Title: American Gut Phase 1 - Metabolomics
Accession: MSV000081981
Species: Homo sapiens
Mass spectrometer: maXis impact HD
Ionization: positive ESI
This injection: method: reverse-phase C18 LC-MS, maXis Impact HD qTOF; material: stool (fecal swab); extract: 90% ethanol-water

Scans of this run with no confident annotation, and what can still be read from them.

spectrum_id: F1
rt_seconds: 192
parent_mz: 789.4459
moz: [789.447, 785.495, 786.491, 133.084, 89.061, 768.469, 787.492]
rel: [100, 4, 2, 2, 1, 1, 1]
Composition C34H70NaO18+; not identified further. Another ion of the same compound would help confirm this.

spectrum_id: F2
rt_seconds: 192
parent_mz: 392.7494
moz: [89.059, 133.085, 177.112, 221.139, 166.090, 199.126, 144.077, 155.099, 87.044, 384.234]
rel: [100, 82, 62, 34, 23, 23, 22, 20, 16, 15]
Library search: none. No formula scored well. By mass alone: 89.059 C4H9O2+, 87.044 C4H7O2+. Possible markers: 89.059 (polyethylene glycol unit).

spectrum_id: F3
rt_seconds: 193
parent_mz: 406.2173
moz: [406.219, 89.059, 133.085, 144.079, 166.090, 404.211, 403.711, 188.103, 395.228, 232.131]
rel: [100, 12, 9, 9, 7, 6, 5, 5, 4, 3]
Likely magnesium adduct ion: MgC16H35N4O4Cl+.

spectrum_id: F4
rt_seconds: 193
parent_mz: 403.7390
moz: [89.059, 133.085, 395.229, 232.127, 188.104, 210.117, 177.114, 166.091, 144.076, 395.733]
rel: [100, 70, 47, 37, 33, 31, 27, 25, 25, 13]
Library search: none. No formula scored well. By mass alone: 144.076 C5H10N3O2+, 89.059 C4H9O2+. Possible markers: 89.059 (polyethylene glycol unit).

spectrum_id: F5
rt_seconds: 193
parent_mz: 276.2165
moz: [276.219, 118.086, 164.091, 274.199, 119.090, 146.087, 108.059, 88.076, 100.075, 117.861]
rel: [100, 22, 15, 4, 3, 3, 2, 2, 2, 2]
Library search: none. Ranked ion formulas (unconfirmed): C14H30NO4+, score 0.51. By mass alone: 118.086 C5H12NO2+, 88.076 C4H10NO+.

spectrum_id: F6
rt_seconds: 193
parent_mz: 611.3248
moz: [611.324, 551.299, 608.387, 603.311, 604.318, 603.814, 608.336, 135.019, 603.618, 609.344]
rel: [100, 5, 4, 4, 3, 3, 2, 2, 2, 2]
Composition C26H52NaO14+; not identified further. Another ion of the same compound would help confirm this.

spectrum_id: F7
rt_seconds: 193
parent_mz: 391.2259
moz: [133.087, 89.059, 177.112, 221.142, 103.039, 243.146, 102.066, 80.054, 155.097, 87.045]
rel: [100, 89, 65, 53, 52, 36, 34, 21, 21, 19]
Likely magnesium adduct ion: MgC14H36N2O7Na+.

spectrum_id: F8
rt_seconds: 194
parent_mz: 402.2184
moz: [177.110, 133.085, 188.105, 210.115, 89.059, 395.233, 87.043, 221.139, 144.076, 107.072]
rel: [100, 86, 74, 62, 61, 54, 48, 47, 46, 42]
Tentatively Mafoprazine, COc1cc(NC(C)=O)ccc1OCCCN1CCN(c2ccccc2F)CC1 or a related isomer (C22H28FN3O3, [M+H]+).
Annotated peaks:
m/z 87.043 C4H7O2+
m/z 107.072 C7H9N+•
m/z 144.076 C5H10N3O2+
Candidates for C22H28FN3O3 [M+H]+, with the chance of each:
34% Mafoprazine, COc1cc(NC(C)=O)ccc1OCCCN1CCN(c2ccccc2F)CC1
66% something else
